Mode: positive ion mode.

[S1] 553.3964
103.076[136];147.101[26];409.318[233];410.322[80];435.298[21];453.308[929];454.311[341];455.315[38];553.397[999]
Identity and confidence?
Likely formula C32H54N2O4 ([M+Na]+, ion C32H54N2NaO4+). This ion alone may not settle the call. tR 8.6 min.
Assigned peaks: m/z 103.076 C5H11O2+; m/z 409.318 C25H42N2NaO+; m/z 453.308 C26H42N2NaO3+; m/z 553.397 C32H54N2NaO4+ (precursor)

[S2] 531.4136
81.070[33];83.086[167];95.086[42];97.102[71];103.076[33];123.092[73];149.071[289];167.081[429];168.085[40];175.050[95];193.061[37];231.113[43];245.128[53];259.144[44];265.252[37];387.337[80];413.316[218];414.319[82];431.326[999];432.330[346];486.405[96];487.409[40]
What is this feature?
Likely formula C32H54N2O4 ([M+H]+, ion C32H55N2O4+). tR 8.6 min.
Assigned peaks: m/z 83.086 C6H11+; m/z 95.086 C7H11+; m/z 97.102 C7H13+; m/z 123.092 C7H11N2+; m/z 149.071 C8H9N2O+; m/z 167.081 C8H11N2O2+; m/z 175.050 C9H7N2O2+; m/z 231.113 C13H15N2O2+; m/z 245.128 C14H17N2O2+; m/z 259.144 C15H19N2O2+; m/z 387.337 C25H43N2O+; m/z 413.316 C26H41N2O2+; m/z 431.326 C26H43N2O3+

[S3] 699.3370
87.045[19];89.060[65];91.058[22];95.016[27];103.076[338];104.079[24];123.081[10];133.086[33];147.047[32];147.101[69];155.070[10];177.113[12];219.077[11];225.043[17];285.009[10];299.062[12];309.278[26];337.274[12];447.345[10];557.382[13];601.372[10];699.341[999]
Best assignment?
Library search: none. No confident formula. By mass alone: 89.060 C4H9O2+, 87.045 C4H7O2+. Often a marker: 89.060 (polyethylene glycol unit); isomers are possible. tR 8.6 min.

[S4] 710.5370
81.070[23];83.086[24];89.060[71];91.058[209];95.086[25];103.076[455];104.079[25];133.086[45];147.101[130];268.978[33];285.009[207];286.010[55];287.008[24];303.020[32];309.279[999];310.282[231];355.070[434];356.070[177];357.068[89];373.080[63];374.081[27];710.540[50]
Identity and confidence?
Tentative composition C37H76NO11+. tR 8.7 min.
Assigned peaks: m/z 103.076 C5H11O2+; m/z 147.101 C7H15O3+; m/z 309.279 C20H37O2+; m/z 710.540 C37H76NO11+ (precursor)
Candidates for C37H72O11 [M+NH4]+, with the chance of each: CCCCCCCCC=CCCCCCCCC(=O)OCCOCCOCCOCCOCCOCCOCCOCCOCCOC (in silico), p=0.13; something else, p=0.87

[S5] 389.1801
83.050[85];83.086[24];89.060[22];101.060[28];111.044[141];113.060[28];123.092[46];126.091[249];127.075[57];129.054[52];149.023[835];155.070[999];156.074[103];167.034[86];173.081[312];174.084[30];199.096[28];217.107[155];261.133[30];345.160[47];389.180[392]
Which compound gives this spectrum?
[M+H]+ of C18H28O9; best candidate, uncertain: 1,4,7,14,17-pentaoxacyclotricosane-8,13,18,23-tetrone, O=C1CCCCC(=O)OCCOC(=O)CCCCC(=O)OCCOCCO1. tR 8.7 min.
Assigned peaks: m/z 83.050 C5H7O+; m/z 111.044 C6H7O2+; m/z 127.075 C7H11O2+; m/z 129.054 C6H9O3+; m/z 149.023 C8H5O3+; m/z 167.034 C8H7O4+; m/z 217.107 C10H17O5+; m/z 389.180 C18H29O9+ (precursor)
Candidates for C18H28O9 [M+H]+, with the chance of each: 1,4,7,14,17-pentaoxacyclotricosane-8,13,18,23-tetrone, O=C1CCCCC(=O)OCCOC(=O)CCCCC(=O)OCCOCCO1, p=0.64; something else, p=0.36

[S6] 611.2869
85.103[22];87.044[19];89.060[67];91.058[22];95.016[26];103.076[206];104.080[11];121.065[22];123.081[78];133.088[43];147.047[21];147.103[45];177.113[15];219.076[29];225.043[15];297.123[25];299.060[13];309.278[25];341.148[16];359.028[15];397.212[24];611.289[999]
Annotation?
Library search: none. No confident formula. By mass alone: 89.060 C4H9O2+, 87.044 C4H7O2+, 85.103 C6H13+. Often a marker: 89.060 (polyethylene glycol unit); isomers are possible. tR 8.7 min.

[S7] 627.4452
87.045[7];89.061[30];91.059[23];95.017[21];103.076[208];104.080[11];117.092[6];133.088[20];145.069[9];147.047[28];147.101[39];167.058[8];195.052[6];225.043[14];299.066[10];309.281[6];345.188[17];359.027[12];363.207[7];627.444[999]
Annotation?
Tentative composition C33H64NaO9+. tR 8.8 min.
Assigned peaks: m/z 103.076 C5H11O2+; m/z 147.101 C7H15O3+; m/z 345.188 C15H30NaO7+; m/z 627.444 C33H64NaO9+ (precursor)
Candidates for C33H64O9 [M+Na]+, with the chance of each: CCCCCCCCC=CCCCCCCCC(=O)OCCOCCOCCOCCOCCOCCOCCOC (in silico), p=0.15; something else, p=0.85

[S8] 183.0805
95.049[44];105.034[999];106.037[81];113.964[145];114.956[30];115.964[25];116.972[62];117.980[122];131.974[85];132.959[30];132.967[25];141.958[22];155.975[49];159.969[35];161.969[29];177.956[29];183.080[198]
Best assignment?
Likely Benzophenone, O=C(c1ccccc1)c1ccccc1 (C13H10O, [M+H]+). Likely class: Benzene and substituted derivatives. tR 8.8 min.
Assigned peaks: m/z 95.049 C6H7O+ (C7H4 lost); m/z 105.034 C7H5O+ benzoyl; m/z 183.080 C13H11O+ (precursor)
Candidates for C13H10O [M+H]+, with the chance of each: Benzophenone, O=C(c1ccccc1)c1ccccc1, p=0.78; something else, p=0.22

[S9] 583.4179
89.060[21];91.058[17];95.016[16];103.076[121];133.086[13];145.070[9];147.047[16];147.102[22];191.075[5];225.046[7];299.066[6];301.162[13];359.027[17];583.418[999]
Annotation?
Likely formula C31H60O8 ([M+Na]+, ion C31H60NaO8+). tR 8.9 min.
Assigned peaks: m/z 103.076 C5H11O2+; m/z 147.102 C7H15O3+; m/z 583.418 C31H60NaO8+ (precursor)
Candidates for C31H60O8 [M+Na]+, with the chance of each: CCCCCCCCC=CCCCCCCCC(=O)OCCOCCOCCOCCOCCOCCOC (in silico), p=0.19; something else, p=0.81

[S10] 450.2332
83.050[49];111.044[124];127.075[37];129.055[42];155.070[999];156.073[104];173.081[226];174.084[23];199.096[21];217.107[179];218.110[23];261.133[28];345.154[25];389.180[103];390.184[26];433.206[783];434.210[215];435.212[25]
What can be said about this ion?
Likely 1,4,7,14,17,20-hexaoxacyclohexacosane-8,13,21,26-tetrone, O=C1CCCCC(=O)OCCOCCOC(=O)CCCCC(=O)OCCOCCO1 (C20H32O10, [M+NH4]+). Likely class: Carboxylic acids and derivatives. tR 8.9 min.
Assigned peaks: m/z 83.050 C5H7O+; m/z 111.044 C6H7O2+; m/z 129.055 C6H9O3+; m/z 217.107 C10H17O5+; m/z 389.180 C18H29O9+ (C2H7NO lost); m/z 433.206 C20H33O10+ (NH3 lost)
Candidates for C20H32O10 [M+NH4]+, with the chance of each: 1,4,7,14,17,20-hexaoxacyclohexacosane-8,13,21,26-tetrone, O=C1CCCCC(=O)OCCOCCOC(=O)CCCCC(=O)OCCOCCO1, p=0.74; something else, p=0.26

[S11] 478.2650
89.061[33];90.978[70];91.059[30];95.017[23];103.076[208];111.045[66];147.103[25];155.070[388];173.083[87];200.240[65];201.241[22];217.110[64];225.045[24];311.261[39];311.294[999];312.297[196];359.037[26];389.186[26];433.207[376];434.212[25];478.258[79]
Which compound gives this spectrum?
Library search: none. Candidate ion formulas, none certain: C22H40NO10+, score 0.41. Precursor loses C2H7N to 433.207. By mass alone: 111.045 C6H7O2+. tR 9.0 min.

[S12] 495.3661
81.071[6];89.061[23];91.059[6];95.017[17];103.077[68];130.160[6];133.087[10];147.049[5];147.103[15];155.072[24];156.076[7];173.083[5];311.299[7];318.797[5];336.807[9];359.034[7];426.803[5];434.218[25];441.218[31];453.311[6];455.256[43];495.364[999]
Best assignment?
Tentative composition C27H52NaO6+. This ion alone may not settle the call. tR 9.0 min.

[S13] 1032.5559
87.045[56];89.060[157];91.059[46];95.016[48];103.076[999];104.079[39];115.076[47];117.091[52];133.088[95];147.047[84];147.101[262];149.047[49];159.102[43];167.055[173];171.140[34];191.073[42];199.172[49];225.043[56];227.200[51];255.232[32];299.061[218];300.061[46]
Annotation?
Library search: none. No confident formula. By mass alone: 89.060 C4H9O2+, 87.045 C4H7O2+. Often a marker: 89.060 (polyethylene glycol unit); isomers are possible. tR 9.0 min.

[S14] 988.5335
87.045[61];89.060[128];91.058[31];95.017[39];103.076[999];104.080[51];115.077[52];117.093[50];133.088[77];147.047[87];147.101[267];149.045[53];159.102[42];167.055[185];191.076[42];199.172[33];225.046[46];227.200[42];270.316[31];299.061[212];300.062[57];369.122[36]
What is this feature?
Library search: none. No confident formula. By mass alone: 115.077 C6H11O2+, 89.060 C4H9O2+, 87.045 C4H7O2+. tR 9.1 min.

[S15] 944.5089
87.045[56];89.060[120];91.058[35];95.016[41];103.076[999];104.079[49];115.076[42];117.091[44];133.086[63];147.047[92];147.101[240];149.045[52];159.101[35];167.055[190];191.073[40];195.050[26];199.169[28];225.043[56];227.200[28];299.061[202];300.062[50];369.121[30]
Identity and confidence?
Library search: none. No confident formula. By mass alone: 89.060 C4H9O2+, 87.045 C4H7O2+. tR 9.1 min.

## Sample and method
Species: Homo sapiens
Mass spectrometer: Q Exactive
Preparation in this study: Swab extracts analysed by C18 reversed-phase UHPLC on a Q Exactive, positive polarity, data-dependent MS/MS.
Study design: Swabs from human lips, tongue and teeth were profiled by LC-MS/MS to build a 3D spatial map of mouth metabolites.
Material: mouth swab
Method: C18 RP-UHPLC, Q Exactive, positive mode
Project: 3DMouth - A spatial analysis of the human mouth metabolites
